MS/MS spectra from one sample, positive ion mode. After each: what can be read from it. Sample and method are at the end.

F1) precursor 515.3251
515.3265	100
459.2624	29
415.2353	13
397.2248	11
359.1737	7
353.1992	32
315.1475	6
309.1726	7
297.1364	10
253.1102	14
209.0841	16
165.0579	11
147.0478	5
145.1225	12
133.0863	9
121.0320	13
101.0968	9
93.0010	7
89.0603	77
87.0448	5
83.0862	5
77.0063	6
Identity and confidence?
Best ion formula, uncertain: C24H51O9S+. Elutes at 8.7 min.
Assigned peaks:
- m/z 77.0063 C2H5OS+
- m/z 83.0862 C6H11+
- m/z 87.0448 C4H7O2+
- m/z 89.0603 C4H9O2+
- m/z 93.0010 C2H5O2S+
- m/z 101.0968 C6H13O+
- m/z 121.0320 C4H9O2S+
- m/z 145.1225 C8H17O2+
- m/z 147.0478 C6H11O2S+
- m/z 165.0579 C6H13O3S+
- m/z 209.0841 C8H17O4S+
- m/z 315.1475 C12H27O7S+
- m/z 353.1992 C16H33O6S+
- m/z 359.1737 C14H31O8S+
- m/z 459.2624 C20H43O9S+ (loss of C4H8)
- m/z 515.3265 C24H51O9S+ precursor

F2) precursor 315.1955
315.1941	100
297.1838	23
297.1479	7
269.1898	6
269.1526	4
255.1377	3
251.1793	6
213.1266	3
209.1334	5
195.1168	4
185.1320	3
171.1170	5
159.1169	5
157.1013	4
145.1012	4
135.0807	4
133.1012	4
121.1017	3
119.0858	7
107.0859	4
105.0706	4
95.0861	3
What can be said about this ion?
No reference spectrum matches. Formula: undetermined. Neutral losses: CH2O2 to 269.1898, CH2O2 + H2O to 251.1793. Small ions: 171.1170 C13H15+, 159.1169 C12H15+, 157.1013 C12H13+, 135.0807 C9H11O+, 119.0858 C9H11+, 107.0859 C8H11+, 105.0706 C8H9+, 95.0861 C7H11+. Elutes at 8.8 min.

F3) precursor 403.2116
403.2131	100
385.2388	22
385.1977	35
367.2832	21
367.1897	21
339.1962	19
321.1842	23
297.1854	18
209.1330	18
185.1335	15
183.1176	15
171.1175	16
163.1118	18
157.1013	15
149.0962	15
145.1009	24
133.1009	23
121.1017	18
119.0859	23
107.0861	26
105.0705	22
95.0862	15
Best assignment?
Ion C23H31O6+, likely [M+H]+ of C23H30O6; structure open. Elutes at 8.8 min.
Assigned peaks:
- m/z 95.0862 C7H11+
- m/z 105.0705 C8H9+
- m/z 107.0861 C8H11+
- m/z 119.0859 C9H11+
- m/z 149.0962 C10H13O+
- m/z 157.1013 C12H13+
- m/z 163.1118 C11H15O+
- m/z 171.1175 C13H15+
- m/z 183.1176 C14H15+
- m/z 185.1335 C14H17+
- m/z 209.1330 C16H17+
- m/z 297.1854 C20H25O2+
- m/z 339.1962 C22H27O3+ (loss of CH2O2 + H2O)
- m/z 403.2131 C23H31O6+ precursor

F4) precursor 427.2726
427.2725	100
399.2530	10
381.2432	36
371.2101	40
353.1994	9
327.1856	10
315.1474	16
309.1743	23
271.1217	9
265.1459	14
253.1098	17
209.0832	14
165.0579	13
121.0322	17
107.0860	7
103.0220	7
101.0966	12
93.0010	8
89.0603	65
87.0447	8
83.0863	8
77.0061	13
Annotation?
Ion C20H43O7S+, likely [M+H]+ of C20H42O7S; structure open. Likely class: Organooxygen compounds. Elutes at 8.6 min.
Assigned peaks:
- m/z 77.0061 C2H5OS+
- m/z 83.0863 C6H11+
- m/z 87.0447 C4H7O2+
- m/z 89.0603 C4H9O2+
- m/z 93.0010 C2H5O2S+
- m/z 101.0966 C6H13O+
- m/z 103.0220 C4H7OS+
- m/z 107.0860 C8H11+
- m/z 121.0322 C4H9O2S+
- m/z 165.0579 C6H13O3S+
- m/z 271.1217 C10H23O6S+
- m/z 309.1743 C14H29O5S+
- m/z 315.1474 C12H27O7S+
- m/z 327.1856 C14H31O6S+
- m/z 353.1994 C16H33O6S+ (loss of C4H10O)
- m/z 371.2101 C16H35O7S+ (loss of C4H8)
- m/z 427.2725 C20H43O7S+ precursor
Possible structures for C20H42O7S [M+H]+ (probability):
- CCCCOCCOCCOCCS(=O)CCOCCOCCOCCCC (in silico) 11%
- something else 89%

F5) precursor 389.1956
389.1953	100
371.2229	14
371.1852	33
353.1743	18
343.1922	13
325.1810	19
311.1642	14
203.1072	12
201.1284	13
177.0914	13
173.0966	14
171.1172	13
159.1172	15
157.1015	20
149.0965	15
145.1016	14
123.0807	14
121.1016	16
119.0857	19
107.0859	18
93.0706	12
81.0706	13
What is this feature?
Composition C22H29O6+; not identified further. Elutes at 8.4 min.
Assigned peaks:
- m/z 81.0706 C6H9+
- m/z 93.0706 C7H9+
- m/z 107.0859 C8H11+
- m/z 119.0857 C9H11+
- m/z 123.0807 C8H11O+
- m/z 149.0965 C10H13O+
- m/z 157.1015 C12H13+
- m/z 159.1172 C12H15+
- m/z 171.1172 C13H15+
- m/z 173.0966 C12H13O+
- m/z 177.0914 C11H13O2+
- m/z 201.1284 C14H17O+
- m/z 203.1072 C13H15O2+
- m/z 311.1642 C20H23O3+ (loss of C2H6O3)
- m/z 325.1810 C21H25O3+ (loss of CH2O2 + H2O)
- m/z 343.1922 C21H27O4+ (loss of CH2O2)
- m/z 389.1953 C22H29O6+ precursor

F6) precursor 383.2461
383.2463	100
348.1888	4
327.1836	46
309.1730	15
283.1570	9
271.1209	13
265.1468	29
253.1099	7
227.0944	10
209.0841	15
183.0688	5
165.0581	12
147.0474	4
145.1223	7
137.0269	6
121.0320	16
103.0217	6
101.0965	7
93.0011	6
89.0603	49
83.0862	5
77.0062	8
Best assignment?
Best ion formula, uncertain: C18H39O6S+. Elutes at 8.5 min.
Assigned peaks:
- m/z 77.0062 C2H5OS+
- m/z 83.0862 C6H11+
- m/z 89.0603 C4H9O2+
- m/z 93.0011 C2H5O2S+
- m/z 101.0965 C6H13O+
- m/z 103.0217 C4H7OS+
- m/z 121.0320 C4H9O2S+
- m/z 137.0269 C4H9O3S+
- m/z 145.1223 C8H17O2+
- m/z 147.0474 C6H11O2S+
- m/z 165.0581 C6H13O3S+
- m/z 183.0688 C6H15O4S+
- m/z 209.0841 C8H17O4S+
- m/z 265.1468 C12H25O4S+
- m/z 271.1209 C10H23O6S+
- m/z 309.1730 C14H29O5S+ (loss of C4H10O)
- m/z 327.1836 C14H31O6S+ (loss of C4H8)
- m/z 383.2463 C18H39O6S+ precursor

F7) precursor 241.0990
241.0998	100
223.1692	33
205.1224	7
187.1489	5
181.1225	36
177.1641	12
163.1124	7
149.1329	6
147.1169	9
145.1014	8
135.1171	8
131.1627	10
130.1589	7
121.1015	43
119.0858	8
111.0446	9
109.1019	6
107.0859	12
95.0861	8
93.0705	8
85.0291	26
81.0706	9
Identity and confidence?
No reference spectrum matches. Formula: undetermined. Neutral losses: HCl to 205.1224. Small ions: 163.1124 C11H15O+, 149.1329 C11H17+, 147.1169 C11H15+, 135.1171 C10H15+, 119.0858 C9H11+, 111.0446 C6H7O2+, 109.1019 C8H13+, 107.0859 C8H11+, 95.0861 C7H11+, 93.0705 C7H9+, 85.0291 C4H5O2+, 81.0706 C6H9+. Elutes at 8.7 min.

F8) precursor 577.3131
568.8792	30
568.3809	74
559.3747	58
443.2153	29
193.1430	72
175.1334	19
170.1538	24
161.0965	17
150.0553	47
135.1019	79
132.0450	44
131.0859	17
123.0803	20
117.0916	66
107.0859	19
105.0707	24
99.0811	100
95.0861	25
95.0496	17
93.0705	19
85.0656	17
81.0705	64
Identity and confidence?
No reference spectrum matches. Formula: undetermined. Small ions: 135.1019 C6H15O3+, 131.0859 C10H11+, 117.0916 C6H13O2+, 107.0859 C8H11+, 105.0707 C8H9+, 99.0811 C6H11O+, 95.0861 C7H11+, 95.0496 C6H7O+, 93.0705 C7H9+, 85.0656 C5H9O+, 81.0705 C6H9+. Elutes at 8.3 min.

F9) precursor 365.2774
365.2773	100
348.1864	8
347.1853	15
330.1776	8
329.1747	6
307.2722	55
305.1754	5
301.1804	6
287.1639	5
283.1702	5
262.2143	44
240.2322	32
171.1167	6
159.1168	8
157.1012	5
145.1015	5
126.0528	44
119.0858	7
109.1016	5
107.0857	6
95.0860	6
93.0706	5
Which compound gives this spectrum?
Likely Lauramidopropyl betaine, CCCCCCCCCCCC(=O)NCCC[N+](C)(C)CC(=O)[O-] or a close isomer (C19H38N2O3, [M+Na]+). Likely class: Carboxylic acids and derivatives. Another ion of the same compound would help confirm this. Elutes at 8.6 min.
Assigned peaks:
- m/z 93.0706 C7H9+
- m/z 95.0860 C7H11+
- m/z 107.0857 C8H11+
- m/z 109.1016 C8H13+
- m/z 119.0858 C9H11+
- m/z 126.0528 C4H9NNaO2+
- m/z 157.1012 C12H13+
- m/z 159.1168 C12H15+
- m/z 171.1167 C13H15+
- m/z 240.2322 C15H30NO+
- m/z 262.2143 C15H29NNaO+
- m/z 307.2722 C17H36N2NaO+ (loss of C2H2O2)
- m/z 365.2773 C19H38N2NaO3+ precursor

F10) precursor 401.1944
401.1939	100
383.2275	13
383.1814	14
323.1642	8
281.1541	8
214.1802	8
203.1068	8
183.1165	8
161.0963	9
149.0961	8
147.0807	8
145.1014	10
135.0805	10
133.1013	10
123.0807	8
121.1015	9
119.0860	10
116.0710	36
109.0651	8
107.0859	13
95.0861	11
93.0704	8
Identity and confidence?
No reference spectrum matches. Formula: undetermined. Small ions: 149.0961 C10H13O+, 135.0805 C9H11O+, 123.0807 C8H11O+, 119.0860 C9H11+, 116.0710 C5H10NO2+, 109.0651 C7H9O+, 107.0859 C8H11+, 95.0861 C7H11+, 93.0704 C7H9+. Elutes at 8.6 min.

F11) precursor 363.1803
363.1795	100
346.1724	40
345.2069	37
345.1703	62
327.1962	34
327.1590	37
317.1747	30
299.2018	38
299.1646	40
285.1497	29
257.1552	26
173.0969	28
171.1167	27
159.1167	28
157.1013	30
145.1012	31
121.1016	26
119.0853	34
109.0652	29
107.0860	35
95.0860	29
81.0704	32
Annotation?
Ion C20H27O6+, likely [M+H]+ of C20H26O6; structure open. Elutes at 8.4 min.
Assigned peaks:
- m/z 81.0704 C6H9+
- m/z 95.0860 C7H11+
- m/z 107.0860 C8H11+
- m/z 109.0652 C7H9O+
- m/z 119.0853 C9H11+
- m/z 157.1013 C12H13+
- m/z 159.1167 C12H15+
- m/z 171.1167 C13H15+
- m/z 173.0969 C12H13O+
- m/z 257.1552 C17H21O2+
- m/z 285.1497 C18H21O3+ (loss of C2H6O3)
- m/z 299.1646 C19H23O3+ (loss of CH2O2 + H2O)
- m/z 345.1703 C20H25O5+ (loss of H2O)
- m/z 363.1795 C20H27O6+ precursor

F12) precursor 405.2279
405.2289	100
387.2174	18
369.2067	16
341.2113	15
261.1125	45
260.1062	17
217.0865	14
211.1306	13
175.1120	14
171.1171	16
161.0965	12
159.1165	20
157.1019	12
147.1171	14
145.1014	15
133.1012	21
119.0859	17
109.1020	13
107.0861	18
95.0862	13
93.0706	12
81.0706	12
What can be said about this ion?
Best ion formula, uncertain: C23H33O6+. Elutes at 8.5 min.
Assigned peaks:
- m/z 81.0706 C6H9+
- m/z 93.0706 C7H9+
- m/z 95.0862 C7H11+
- m/z 107.0861 C8H11+
- m/z 109.1020 C8H13+
- m/z 119.0859 C9H11+
- m/z 147.1171 C11H15+
- m/z 157.1019 C12H13+
- m/z 159.1165 C12H15+
- m/z 161.0965 C11H13O+
- m/z 171.1171 C13H15+
- m/z 175.1120 C12H15O+
- m/z 217.0865 C13H13O3+
- m/z 261.1125 C15H17O4+
- m/z 341.2113 C22H29O3+ (loss of CH2O2 + H2O)
- m/z 369.2067 C23H29O4+ (loss of 2 H2O)
- m/z 387.2174 C23H31O5+ (loss of H2O)
- m/z 405.2289 C23H33O6+ precursor

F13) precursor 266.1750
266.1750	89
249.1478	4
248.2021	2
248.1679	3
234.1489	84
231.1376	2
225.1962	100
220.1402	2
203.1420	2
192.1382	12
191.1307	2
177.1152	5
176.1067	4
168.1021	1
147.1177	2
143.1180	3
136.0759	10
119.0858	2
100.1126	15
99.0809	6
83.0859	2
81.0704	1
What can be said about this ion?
Best ion formula, uncertain: C15H24NO3+. Elutes at 8.5 min.
Assigned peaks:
- m/z 99.0809 C6H11O+
- m/z 100.1126 C6H14N+
- m/z 136.0759 C8H10NO+
- m/z 176.1067 C11H14NO+ (loss of C4H10O2)
- m/z 192.1382 C12H18NO+ (loss of C3H6O2)
- m/z 234.1489 C14H20NO2+ (loss of CH4O)
- m/z 266.1750 C15H24NO3+ precursor

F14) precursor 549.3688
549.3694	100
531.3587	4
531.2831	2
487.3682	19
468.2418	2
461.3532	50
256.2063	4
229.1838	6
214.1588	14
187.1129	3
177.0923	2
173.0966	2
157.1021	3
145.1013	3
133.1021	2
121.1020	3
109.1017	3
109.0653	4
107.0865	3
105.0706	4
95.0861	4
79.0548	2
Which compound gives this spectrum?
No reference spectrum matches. Tentative formulas, best first: C34H49N2O4+ (78% of fragment height). If C34H49N2O4+: assigned ions: 531.3587 C34H47N2O3+, 461.3532 C31H45N2O+, 256.2063 C18H26N+, 214.1588 C15H20N+, 187.1129 C13H15O+, 177.0923 C11H13O2+, 173.0966 C12H13O+, 157.1021 C12H13+, 109.1017 C8H13+, 109.0653 C7H9O+, 107.0865 C8H11+, 105.0706 C8H9+, 95.0861 C7H11+, 79.0548 C6H7+. Elutes at 8.6 min.

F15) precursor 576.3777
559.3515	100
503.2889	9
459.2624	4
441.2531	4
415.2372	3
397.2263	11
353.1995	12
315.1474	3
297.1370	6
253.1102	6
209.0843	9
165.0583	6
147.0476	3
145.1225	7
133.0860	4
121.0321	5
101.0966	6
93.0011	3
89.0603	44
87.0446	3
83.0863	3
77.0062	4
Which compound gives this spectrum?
Ion C26H58NO10S+, likely [M+NH4]+ of C26H54O10S; structure open. Elutes at 8.7 min.
Assigned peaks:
- m/z 89.0603 C4H9O2+
- m/z 101.0966 C6H13O+
- m/z 121.0321 C4H9O2S+
- m/z 145.1225 C8H17O2+
- m/z 165.0583 C6H13O3S+
- m/z 459.2624 C20H43O9S+
- m/z 503.2889 C22H47O10S+ (loss of C4H11N)
- m/z 559.3515 C26H55O10S+ (loss of NH3)

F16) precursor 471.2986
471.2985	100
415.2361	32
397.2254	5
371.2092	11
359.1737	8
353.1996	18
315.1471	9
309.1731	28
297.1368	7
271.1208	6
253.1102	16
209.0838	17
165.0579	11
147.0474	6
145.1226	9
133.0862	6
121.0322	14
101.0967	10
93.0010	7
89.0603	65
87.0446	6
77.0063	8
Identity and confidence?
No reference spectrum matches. Formula: undetermined. Small ions: 145.1226 C8H17O2+, 101.0967 C6H13O+, 89.0603 C4H9O2+, 87.0446 C4H7O2+. Elutes at 8.6 min.

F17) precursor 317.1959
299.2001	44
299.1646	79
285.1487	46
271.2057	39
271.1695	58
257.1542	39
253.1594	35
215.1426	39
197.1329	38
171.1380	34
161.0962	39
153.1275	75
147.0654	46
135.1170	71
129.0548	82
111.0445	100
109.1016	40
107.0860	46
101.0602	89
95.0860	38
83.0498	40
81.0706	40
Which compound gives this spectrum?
Ion C16H29O6+, likely [M+H]+ of C16H28O6; structure open. Elutes at 8.5 min.
Assigned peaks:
- m/z 81.0706 C6H9+
- m/z 83.0498 C5H7O+
- m/z 95.0860 C7H11+
- m/z 101.0602 C5H9O2+
- m/z 107.0860 C8H11+
- m/z 109.1016 C8H13+
- m/z 111.0445 C6H7O2+
- m/z 129.0548 C6H9O3+
- m/z 135.1170 C10H15+
- m/z 147.0654 C6H11O4+
- m/z 153.1275 C10H17O+
- m/z 161.0962 C11H13O+
- m/z 171.1380 C10H19O2+
- m/z 197.1329 C15H17+

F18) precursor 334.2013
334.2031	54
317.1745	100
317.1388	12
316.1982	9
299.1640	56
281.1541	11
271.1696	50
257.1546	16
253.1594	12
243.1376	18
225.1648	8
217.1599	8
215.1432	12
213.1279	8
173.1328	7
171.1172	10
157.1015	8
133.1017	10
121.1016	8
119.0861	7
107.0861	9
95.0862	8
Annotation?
Ion C19H28NO4+, likely [M+NH4]+ of C19H24O4; structure open. Elutes at 8.7 min.

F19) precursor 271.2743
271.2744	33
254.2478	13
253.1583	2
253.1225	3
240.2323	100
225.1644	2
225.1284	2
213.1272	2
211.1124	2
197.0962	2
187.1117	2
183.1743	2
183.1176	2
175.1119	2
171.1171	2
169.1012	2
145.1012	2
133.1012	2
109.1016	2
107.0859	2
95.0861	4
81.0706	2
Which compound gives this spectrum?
[M+H]+ of C16H34N2O; a weak lead is N-[3-(methylamino)propyl]dodecanamide, CCCCCCCCCCCC(=O)NCCCNC or something close to it. Elutes at 8.6 min.
Assigned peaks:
- m/z 240.2323 C15H30NO+ (loss of CH5N)
- m/z 254.2478 C16H32NO+ (loss of NH3)
- m/z 271.2744 C16H35N2O+ precursor
Possible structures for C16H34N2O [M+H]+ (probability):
- N-[3-(methylamino)propyl]dodecanamide, CCCCCCCCCCCC(=O)NCCCNC 64%
- something else 36%

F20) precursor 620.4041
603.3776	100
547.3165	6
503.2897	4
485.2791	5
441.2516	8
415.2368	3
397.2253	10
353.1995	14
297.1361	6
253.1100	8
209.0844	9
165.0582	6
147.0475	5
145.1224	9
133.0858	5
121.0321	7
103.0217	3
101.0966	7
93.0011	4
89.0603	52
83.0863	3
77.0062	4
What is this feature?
Best ion formula, uncertain: C28H62NO11S+. The call may need more than this one scan. Elutes at 8.7 min.
Assigned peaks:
- m/z 77.0062 C2H5OS+
- m/z 89.0603 C4H9O2+
- m/z 93.0011 C2H5O2S+
- m/z 101.0966 C6H13O+
- m/z 121.0321 C4H9O2S+
- m/z 145.1224 C8H17O2+
- m/z 147.0475 C6H11O2S+
- m/z 165.0582 C6H13O3S+
- m/z 209.0844 C8H17O4S+
- m/z 547.3165 C24H51O11S+ (loss of C4H11N)
- m/z 603.3776 C28H59O11S+ (loss of NH3)
Possible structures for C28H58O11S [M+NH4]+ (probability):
- CCCCCCCCCCCCCCOCCOCCOCCOCCOCCOCCOCCOS(=O)(=O)O 38%
- something else 62%

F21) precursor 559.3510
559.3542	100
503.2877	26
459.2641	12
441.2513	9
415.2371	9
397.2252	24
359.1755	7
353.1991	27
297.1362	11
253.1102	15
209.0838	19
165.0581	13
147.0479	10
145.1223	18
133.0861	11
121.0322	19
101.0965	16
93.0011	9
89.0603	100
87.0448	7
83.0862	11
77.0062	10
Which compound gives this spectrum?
Best ion formula, uncertain: C26H55O10S+. Elutes at 8.7 min.
Assigned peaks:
- m/z 77.0062 C2H5OS+
- m/z 83.0862 C6H11+
- m/z 87.0448 C4H7O2+
- m/z 89.0603 C4H9O2+
- m/z 93.0011 C2H5O2S+
- m/z 101.0965 C6H13O+
- m/z 121.0322 C4H9O2S+
- m/z 145.1223 C8H17O2+
- m/z 147.0479 C6H11O2S+
- m/z 165.0581 C6H13O3S+
- m/z 359.1755 C14H31O8S+
- m/z 415.2371 C18H39O8S+
- m/z 459.2641 C20H43O9S+
- m/z 559.3542 C26H55O10S+ precursor

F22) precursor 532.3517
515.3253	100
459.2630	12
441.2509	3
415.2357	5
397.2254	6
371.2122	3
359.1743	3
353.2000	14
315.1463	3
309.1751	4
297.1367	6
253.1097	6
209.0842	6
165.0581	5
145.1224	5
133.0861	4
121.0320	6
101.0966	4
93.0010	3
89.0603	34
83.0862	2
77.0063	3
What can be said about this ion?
Best ion formula, uncertain: C24H54NO9S+. Elutes at 8.7 min.
Assigned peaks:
- m/z 89.0603 C4H9O2+
- m/z 101.0966 C6H13O+
- m/z 121.0320 C4H9O2S+
- m/z 145.1224 C8H17O2+
- m/z 165.0581 C6H13O3S+
- m/z 459.2630 C20H43O9S+ (loss of C4H11N)
- m/z 515.3253 C24H51O9S+ (loss of NH3)

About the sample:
Source given for the study: environmental samples
Instrument: Q Exactive
This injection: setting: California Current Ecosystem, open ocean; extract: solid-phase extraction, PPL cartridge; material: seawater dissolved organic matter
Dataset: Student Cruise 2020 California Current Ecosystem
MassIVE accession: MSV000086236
